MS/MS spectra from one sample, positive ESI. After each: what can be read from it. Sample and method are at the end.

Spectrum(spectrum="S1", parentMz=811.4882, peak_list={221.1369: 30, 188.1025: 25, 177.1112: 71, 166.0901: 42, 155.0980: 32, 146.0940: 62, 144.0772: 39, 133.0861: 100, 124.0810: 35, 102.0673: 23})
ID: Ion formula probably C36H75O19+. Retention time: 6.4 min.
Ranked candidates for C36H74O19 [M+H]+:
  OCCOCCOCCOCCOCCOCCOCCOCCOCCOCCOCCOCCOCCOCCOCCOCCOCCOCCO (0.41)
  something else (0.59)
Peaks:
  221.1369 C10H21O5+
  177.1112 C8H17O4+
  133.0861 C6H13O3+

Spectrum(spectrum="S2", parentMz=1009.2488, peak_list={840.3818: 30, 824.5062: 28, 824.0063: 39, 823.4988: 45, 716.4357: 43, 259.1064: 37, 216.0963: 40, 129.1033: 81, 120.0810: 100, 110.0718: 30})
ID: Fragments with one fitting formula: 129.1033 C6H13N2O+, 120.0810 C8H10N+. Often a marker: 120.0810 (phenylalanine immonium); isomers are possible. Retention time: 6.8 min.

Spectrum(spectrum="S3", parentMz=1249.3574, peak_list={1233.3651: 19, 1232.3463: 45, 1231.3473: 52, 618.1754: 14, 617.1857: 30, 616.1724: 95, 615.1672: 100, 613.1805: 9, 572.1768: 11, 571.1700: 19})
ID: Precursor loses H2O to 1231.3473. Retention time: 7.2 min.

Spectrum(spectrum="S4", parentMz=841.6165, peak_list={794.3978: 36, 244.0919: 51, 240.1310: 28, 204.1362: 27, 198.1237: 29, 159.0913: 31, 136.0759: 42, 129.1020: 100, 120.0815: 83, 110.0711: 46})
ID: Fragments with one fitting formula: 159.0913 C10H11N2+, 120.0815 C8H10N+. Often a marker: 159.0913 (tryptophan immonium), 120.0815 (phenylalanine immonium); isomers are possible. Retention time: 7.7 min.

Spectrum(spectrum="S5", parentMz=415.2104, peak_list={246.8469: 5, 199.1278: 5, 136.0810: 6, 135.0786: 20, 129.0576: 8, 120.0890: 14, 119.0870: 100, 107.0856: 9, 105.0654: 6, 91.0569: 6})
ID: Ion formula probably C22H32NaO6+. Retention time: 7.7 min.

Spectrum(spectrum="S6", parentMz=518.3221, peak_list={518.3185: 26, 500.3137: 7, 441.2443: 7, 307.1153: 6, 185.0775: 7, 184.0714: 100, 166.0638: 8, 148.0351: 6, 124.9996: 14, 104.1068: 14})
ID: Composition C26H49NO7P+; not identified further. A better scan would help confirm this. Retention time: 8.1 min.

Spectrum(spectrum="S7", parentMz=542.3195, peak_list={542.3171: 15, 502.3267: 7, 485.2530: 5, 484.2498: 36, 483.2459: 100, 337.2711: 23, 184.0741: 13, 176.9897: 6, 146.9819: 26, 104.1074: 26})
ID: Ion C26H50NNaO7P+, likely [M+Na]+ of C26H50NO7P; structure open. Class: Glycerophospholipids. Retention time: 8.5 min.
Peaks:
  542.3171 C26H50NNaO7P+ (precursor)
  483.2459 C23H41NaO7P+
  337.2711 C19H38NaO3+
  146.9819 C2H5NaO4P+
  104.1074 C5H14NO+

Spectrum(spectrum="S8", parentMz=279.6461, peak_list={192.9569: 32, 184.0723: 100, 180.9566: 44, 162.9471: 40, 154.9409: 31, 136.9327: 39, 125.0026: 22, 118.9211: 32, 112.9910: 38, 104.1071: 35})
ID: Not annotated. Retention time: 8.5 min.

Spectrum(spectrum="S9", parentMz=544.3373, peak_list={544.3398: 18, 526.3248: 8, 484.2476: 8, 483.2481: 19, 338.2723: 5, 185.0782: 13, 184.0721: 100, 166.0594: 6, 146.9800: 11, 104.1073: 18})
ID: Tentatively the lipid LPC 20:4 (C28H50NO7P, [M+H]+). Retention time: 8.5 min.
Peaks:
  544.3398 C28H51NO7P+ (precursor)
  184.0721 C5H15NO4P+
  104.1073 C5H14NO+

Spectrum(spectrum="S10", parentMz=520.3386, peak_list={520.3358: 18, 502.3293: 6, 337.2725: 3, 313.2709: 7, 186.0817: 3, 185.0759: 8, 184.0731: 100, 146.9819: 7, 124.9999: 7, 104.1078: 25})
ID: Ion C26H51NO7P+, likely [M+H]+ of C26H50NO7P; structure open. Class: Glycerophospholipids. Retention time: 8.5 min.
Peaks:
  520.3358 C26H51NO7P+ (precursor)
  502.3293 C26H49NO6P+
  184.0731 C5H15NO4P+
  124.9999 C2H6O4P+
  104.1078 C5H14NO+

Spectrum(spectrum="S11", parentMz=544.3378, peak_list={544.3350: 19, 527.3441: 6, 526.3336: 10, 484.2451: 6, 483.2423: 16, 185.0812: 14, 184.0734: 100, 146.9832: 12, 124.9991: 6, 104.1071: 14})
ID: Ion C28H51NO7P+, likely [M+H]+ of C28H50NO7P; structure open. Class: Glycerophospholipids. Retention time: 8.6 min.
Peaks:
  544.3350 C28H51NO7P+ (precursor)
  526.3336 C28H49NO6P+
  185.0812 C9H13O4+
  184.0734 C5H15NO4P+
  146.9832 C4H4O4P+
  124.9991 C2H6O4P+
  104.1071 C5H14NO+

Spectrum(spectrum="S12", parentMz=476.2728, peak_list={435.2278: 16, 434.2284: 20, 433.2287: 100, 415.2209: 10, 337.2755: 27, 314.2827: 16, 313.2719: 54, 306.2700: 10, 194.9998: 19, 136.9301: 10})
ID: Composition C21H44NNaO7P+; not identified further. Retention time: 8.6 min.

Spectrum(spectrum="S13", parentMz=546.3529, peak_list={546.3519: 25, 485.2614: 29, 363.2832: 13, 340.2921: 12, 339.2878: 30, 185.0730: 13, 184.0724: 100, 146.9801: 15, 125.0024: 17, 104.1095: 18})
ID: Ion C28H53NO7P+, likely [M+H]+ of C28H52NO7P; structure open. Class: Glycerophospholipids. A better scan would help confirm this. Retention time: 8.8 min.
Peaks:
  546.3519 C28H53NO7P+ (precursor)
  339.2878 C21H39O3+
  184.0724 C5H15NO4P+

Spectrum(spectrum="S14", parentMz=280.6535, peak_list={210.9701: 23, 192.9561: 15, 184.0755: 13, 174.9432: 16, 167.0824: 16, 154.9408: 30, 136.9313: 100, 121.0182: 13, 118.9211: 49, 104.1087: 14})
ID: Reads as inorganic or metal-containing ion. A better scan would help confirm this. Retention time: 8.8 min.

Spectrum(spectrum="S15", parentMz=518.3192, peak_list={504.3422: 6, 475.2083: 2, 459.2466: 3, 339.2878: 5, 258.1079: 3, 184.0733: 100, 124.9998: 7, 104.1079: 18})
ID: Ion C26H49NO7P+, likely [M+H]+ of C26H48NO7P; structure open. Class: Glycerophospholipids. Retention time: 8.9 min.
Peaks:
  339.2878 C21H39O3+
  184.0733 C5H15NO4P+
  124.9998 C2H6O4P+
  104.1079 C5H14NO+

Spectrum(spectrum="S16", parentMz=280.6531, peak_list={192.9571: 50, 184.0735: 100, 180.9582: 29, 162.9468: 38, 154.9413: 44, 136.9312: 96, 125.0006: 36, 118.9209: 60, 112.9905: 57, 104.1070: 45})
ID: Reads as inorganic or metal-containing ion. Retention time: 8.9 min.

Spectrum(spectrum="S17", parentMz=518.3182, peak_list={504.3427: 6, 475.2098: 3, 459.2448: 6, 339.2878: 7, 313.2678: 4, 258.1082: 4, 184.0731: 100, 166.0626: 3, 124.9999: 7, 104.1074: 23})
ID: Composition C26H49NO7P+; not identified further. A better scan would help confirm this. Retention time: 9.0 min.
Peaks:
  339.2878 C21H39O3+
  184.0731 C5H15NO4P+
  124.9999 C2H6O4P+
  104.1074 C5H14NO+

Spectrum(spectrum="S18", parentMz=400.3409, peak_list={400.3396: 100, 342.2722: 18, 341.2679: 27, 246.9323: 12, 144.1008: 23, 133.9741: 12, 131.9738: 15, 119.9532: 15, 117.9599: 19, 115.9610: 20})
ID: Composition C23H46NO4+; not identified further. Much of the strong signal is not assigned to this ion. Retention time: 9.1 min.

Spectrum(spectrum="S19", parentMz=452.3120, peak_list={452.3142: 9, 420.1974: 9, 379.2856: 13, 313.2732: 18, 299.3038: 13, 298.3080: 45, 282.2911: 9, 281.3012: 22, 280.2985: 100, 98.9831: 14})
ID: Ion formula probably C22H47NO6P+. Retention time: 9.1 min.
Peaks:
  452.3142 C22H47NO6P+ (precursor)
  313.2732 C19H37O3+
  280.2985 C19H38N+
  98.9831 H4O4P+

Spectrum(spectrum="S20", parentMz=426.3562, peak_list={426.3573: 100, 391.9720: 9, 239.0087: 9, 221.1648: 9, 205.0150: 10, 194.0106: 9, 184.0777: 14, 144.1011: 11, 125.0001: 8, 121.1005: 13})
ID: Ion formula probably C25H48NO4+. Retention time: 9.4 min.

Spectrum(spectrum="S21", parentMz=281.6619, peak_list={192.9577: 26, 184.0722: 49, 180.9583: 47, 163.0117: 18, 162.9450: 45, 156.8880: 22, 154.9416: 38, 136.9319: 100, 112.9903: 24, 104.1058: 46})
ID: Reads as inorganic or metal-containing ion. A better scan would help confirm this. Retention time: 9.4 min.

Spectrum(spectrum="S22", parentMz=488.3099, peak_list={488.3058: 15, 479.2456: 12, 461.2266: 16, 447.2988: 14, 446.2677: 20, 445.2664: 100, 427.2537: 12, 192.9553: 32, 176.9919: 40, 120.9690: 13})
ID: Tentatively the lipid LPE O-18:1 (C23H48NO6P, [M+Na]+). Retention time: 9.6 min.
Peaks:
  488.3058 C23H48NNaO6P+ (precursor)
  445.2664 C21H43NaO6P+
  176.9919 C3H7NaO5P+
  120.9690 C2H2O4P+

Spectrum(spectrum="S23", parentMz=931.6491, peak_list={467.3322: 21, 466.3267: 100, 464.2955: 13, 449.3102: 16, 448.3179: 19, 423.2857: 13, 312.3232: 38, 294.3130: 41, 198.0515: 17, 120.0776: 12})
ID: Ion formula probably C46H97N2O12P2+. A better scan would help confirm this. Retention time: 9.6 min.
Peaks:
  448.3179 C23H47NO5P+
  198.0515 C5H13NO5P+

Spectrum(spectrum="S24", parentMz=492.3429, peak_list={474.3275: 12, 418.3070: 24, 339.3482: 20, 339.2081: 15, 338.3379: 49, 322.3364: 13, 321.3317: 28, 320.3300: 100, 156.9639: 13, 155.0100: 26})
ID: Ion formula probably C25H51NO6P+. Retention time: 9.8 min.
Peaks:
  418.3070 C22H45NO4P+
  320.3300 C22H42N+
  155.0100 C3H8O5P+

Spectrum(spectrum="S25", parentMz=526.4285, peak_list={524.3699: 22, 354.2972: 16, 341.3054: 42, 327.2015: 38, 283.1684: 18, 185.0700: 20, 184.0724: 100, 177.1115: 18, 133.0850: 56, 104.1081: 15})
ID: Fragments with one fitting formula: 104.1081 C5H14NO+. Often a marker: 104.1081 (choline); isomers are possible. Retention time: 10.0 min.

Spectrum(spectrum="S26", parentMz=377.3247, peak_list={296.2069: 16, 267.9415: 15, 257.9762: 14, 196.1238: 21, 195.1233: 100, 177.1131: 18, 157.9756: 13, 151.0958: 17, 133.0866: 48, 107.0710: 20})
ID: Tentatively 2-[2-[2-(2-tridecoxyethoxy)ethoxy]ethoxy]ethanol, CCCCCCCCCCCCCOCCOCCOCCOCCO or a related isomer (C21H44O5, [M+H]+). Class: Organooxygen compounds. Retention time: 10.1 min.
Ranked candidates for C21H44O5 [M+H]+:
  2-[2-[2-(2-tridecoxyethoxy)ethoxy]ethoxy]ethanol, CCCCCCCCCCCCCOCCOCCOCCOCCO (0.40)
  2-[2-[2-(2-tridecan-6-yloxyethoxy)ethoxy]ethoxy]ethanol, CCCCCCCC(CCCCC)OCCOCCOCCOCCO (0.08)
  2-[2-[2-(2-tridecan-7-yloxyethoxy)ethoxy]ethoxy]ethanol, CCCCCCC(CCCCCC)OCCOCCOCCOCCO (0.07)
  2-[2-[2-(2-tridecan-5-yloxyethoxy)ethoxy]ethoxy]ethanol, CCCCCCCCC(CCCC)OCCOCCOCCOCCO (0.07)
  2-[2-[2-[2-(11-methyldodecoxy)ethoxy]ethoxy]ethoxy]ethanol, CC(C)CCCCCCCCCCOCCOCCOCCOCCO (0.03)
  something else (0.35)
Peaks:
  195.1233 C8H19O5+
  151.0958 C6H15O4+
  107.0710 C4H11O3+

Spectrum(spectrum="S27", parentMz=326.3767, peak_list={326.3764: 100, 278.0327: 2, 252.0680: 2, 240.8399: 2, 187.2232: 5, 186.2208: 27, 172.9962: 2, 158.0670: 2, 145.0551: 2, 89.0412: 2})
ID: Tentatively Didecyl-dimethylammonium, CCCCCCCCCC[N+](C)(C)CCCCCCCCCC or a related isomer (C22H48N, [M]+). Class: Organonitrogen compounds. Retention time: 10.1 min.
Ranked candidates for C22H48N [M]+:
  Didecyl-dimethylammonium, CCCCCCCCCC[N+](C)(C)CCCCCCCCCC (0.58)
  something else (0.42)
Peaks:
  326.3764 C22H48N+ (precursor)
  186.2208 C12H28N+

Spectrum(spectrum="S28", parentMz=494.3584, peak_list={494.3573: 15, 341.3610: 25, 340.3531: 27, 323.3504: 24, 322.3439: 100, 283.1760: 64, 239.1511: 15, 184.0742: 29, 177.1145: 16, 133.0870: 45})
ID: Composition C25H53NO6P+; not identified further. A better scan would help confirm this. Retention time: 10.4 min.

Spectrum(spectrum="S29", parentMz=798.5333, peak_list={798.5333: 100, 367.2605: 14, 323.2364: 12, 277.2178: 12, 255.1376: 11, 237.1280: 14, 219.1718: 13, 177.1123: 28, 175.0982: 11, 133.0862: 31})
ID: Not annotated. Retention time: 10.6 min.

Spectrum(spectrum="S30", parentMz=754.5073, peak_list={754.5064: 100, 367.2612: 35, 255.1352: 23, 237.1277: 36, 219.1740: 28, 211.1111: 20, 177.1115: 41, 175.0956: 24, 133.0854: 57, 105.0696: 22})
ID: Fragments with one fitting formula: 105.0696 C8H9+. Retention time: 10.7 min.

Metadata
Organism: Homo sapiens
MS platform: maXis
Preparation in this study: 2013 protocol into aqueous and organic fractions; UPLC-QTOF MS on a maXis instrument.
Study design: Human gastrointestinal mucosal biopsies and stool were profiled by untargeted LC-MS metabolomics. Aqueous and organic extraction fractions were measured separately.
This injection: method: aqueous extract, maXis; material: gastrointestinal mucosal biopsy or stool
Title: Human dataset
Accession: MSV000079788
